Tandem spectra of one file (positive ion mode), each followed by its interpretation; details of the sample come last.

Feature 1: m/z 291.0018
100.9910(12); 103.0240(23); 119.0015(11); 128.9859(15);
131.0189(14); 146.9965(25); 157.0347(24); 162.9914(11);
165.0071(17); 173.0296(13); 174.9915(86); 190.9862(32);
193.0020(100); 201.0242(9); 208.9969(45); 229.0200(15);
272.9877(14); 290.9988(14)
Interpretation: Tentative formulas, best first: C6H13O9P2+, score 0.61. If right, neutral C6H12O9P2, [M+H]+. RT 2.5 min.

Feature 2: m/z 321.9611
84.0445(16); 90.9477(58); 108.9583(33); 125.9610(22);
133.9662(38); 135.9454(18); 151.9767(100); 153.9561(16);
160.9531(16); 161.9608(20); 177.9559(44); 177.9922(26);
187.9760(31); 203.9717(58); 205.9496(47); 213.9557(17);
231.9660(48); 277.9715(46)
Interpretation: Reads as inorganic or metal-containing ion. RT 2.5 min.

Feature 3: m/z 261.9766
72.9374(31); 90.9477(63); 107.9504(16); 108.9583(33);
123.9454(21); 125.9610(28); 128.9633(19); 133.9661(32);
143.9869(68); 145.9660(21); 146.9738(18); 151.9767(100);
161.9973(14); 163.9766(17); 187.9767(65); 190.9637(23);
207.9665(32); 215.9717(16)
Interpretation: Reads as inorganic or metal-containing ion. RT 2.6 min.

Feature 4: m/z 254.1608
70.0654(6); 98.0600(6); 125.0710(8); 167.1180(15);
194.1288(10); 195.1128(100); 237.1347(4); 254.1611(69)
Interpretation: [M+H]+ of C11H19N5O2; a weak lead is Verpacamide A, NC(N)=NCCCC1NC(=O)C2CCCN2C1=O or something close to it. Likely class: Carboxylic acids and derivatives. RT 2.6 min.
Possible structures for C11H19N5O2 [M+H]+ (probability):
Verpacamide A, NC(N)=NCCCC1NC(=O)C2CCCN2C1=O (60%)
other (40%)

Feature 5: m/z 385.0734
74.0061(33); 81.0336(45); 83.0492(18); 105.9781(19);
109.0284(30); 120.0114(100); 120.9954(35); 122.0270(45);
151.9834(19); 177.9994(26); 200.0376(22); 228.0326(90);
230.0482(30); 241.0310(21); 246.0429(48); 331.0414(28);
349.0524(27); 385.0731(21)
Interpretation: Precursor loses 2 H2O to 349.0524, 3 H2O to 331.0414. Tentative formulas, best first: C12H21N2O8S2+, score 0.82. If right, neutral C12H20N2O8S2, [M+H]+. If C12H21N2O8S2+: main product ions: 228.0326 C9H10NO4S+, 120.0114 C3H6NO2S+. RT 2.6 min.

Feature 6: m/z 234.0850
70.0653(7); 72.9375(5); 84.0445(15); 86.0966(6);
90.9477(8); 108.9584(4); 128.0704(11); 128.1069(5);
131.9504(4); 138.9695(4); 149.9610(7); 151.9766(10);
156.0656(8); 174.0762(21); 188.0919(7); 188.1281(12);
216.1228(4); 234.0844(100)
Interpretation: The ion is C9H13N3NaO3+. Another ion of the same compound would help confirm this. RT 2.6 min.

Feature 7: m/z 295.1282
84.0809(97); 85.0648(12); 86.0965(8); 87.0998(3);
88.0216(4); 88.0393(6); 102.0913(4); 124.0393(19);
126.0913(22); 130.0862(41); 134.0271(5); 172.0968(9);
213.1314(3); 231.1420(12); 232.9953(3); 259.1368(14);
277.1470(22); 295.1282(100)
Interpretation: Ion formula probably C14H19N2O5+. A better scan would help confirm this. RT 2.6 min.
Possible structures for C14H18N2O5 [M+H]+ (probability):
CC(=O)NC(CCCC[n+]1cccc(C(=O)[O-])c1)C(=O)O (in silico) (10%)
other (90%)

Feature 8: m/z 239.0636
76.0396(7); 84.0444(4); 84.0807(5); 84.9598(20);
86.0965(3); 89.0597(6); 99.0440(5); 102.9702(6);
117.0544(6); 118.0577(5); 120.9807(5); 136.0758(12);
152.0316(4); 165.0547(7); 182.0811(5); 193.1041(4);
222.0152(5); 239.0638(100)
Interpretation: The ion is C8H12N2NaO5+. Another ion of the same compound would help confirm this. RT 2.7 min.

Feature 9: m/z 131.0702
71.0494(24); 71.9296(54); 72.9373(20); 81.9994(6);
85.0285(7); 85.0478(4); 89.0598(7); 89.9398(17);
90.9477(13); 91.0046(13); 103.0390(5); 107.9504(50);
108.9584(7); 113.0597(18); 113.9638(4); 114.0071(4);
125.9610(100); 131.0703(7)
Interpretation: Reads as inorganic or metal-containing ion. RT 2.7 min.

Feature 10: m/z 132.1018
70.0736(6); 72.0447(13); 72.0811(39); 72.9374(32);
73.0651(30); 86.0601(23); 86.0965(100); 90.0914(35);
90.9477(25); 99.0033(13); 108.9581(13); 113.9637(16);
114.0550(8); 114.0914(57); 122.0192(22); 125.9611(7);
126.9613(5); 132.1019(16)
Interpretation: Precursor loses H2O to 114.0914, C2H2O to 90.0914, CH2O2 to 86.0965, C2H4O2 to 72.0811. C6H14NO2+; most likely C6H13NO2 as [M+H]+. No structure assigned. RT 2.7 min.

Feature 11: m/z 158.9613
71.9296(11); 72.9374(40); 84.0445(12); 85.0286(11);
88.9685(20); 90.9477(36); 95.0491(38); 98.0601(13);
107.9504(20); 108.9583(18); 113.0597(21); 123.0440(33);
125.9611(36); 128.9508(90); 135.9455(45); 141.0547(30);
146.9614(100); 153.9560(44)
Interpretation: Reads as inorganic or metal-containing ion. RT 2.8 min.

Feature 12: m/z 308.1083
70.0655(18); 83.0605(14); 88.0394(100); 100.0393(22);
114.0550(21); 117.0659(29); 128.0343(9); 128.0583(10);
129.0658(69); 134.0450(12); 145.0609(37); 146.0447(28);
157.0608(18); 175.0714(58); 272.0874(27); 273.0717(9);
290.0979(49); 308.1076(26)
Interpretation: Precursor loses H2O to 290.0979, 2 H2O to 272.0874. Tentatively Aspergillomarasmine A, NC(CNC(CNC(CC(=O)O)C(=O)O)C(=O)O)C(=O)O (C10H17N3O8, [M+H]+). Likely class: Carboxylic acids and derivatives. RT 2.8 min.
Possible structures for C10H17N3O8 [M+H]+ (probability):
Aspergillomarasmine A, NC(CNC(CNC(CC(=O)O)C(=O)O)C(=O)O)C(=O)O (60%)
other (40%)

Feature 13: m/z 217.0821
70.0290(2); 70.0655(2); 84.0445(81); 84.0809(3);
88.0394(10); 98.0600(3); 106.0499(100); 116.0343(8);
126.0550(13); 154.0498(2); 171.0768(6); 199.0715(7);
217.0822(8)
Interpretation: Precursor loses C5H7NO3 to 88.0394. [M+H]+ of C8H12N2O5; a weak lead is O=C1CCC(C(=O)NC(CO)C(=O)O)N1 or something close to it. Likely class: Carboxylic acids and derivatives. RT 2.8 min.
Possible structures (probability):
O=C1CCC(C(=O)NC(CO)C(=O)O)N1 as [M+H]+ (54%)
H-glu-ser-oh, NC(CCC(=O)O)C(=O)NC(CO)C(=O)O as [M+H-H2O]+ (9%)
other (37%)

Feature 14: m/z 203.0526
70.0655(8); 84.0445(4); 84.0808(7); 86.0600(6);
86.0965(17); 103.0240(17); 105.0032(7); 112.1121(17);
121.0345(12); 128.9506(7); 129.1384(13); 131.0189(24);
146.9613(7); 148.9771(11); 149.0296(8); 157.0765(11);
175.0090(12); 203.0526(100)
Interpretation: Low-mass fragments fit 157.0765 C10H9N2+, 84.0445 C4H6NO+. RT 2.8 min.

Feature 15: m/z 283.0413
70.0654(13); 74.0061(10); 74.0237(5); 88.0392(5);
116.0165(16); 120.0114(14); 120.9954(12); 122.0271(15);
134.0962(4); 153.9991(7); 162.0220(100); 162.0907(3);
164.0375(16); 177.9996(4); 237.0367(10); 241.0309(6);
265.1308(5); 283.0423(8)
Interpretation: Precursor loses CH2O2 to 237.0367. Assigned ions: 164.0375 C5H10NO3S+, 162.0220 C5H8NO3S+, 122.0271 C3H8NO2S+, 120.0114 C3H6NO2S+, 116.0165 C4H6NOS+, 70.0654 C4H8N+. [M+H]+ of C8H14N2O5S2, probably n-monoacetylcystine, CC(=O)NC(CSSCC(N)C(=O)O)C(=O)O. RT 2.8 min.
Possible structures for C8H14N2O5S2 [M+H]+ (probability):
n-monoacetylcystine, CC(=O)NC(CSSCC(N)C(=O)O)C(=O)O (73%)
other (27%)

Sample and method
Organism: Ampelomyces
Acquired on: Q Exactive
Time: 1 month
Method: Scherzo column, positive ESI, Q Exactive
Extract: methanol-water (1:1)
Material: fungal Filtrate
Dataset: Tomato Endophyte Positive Mode
Repository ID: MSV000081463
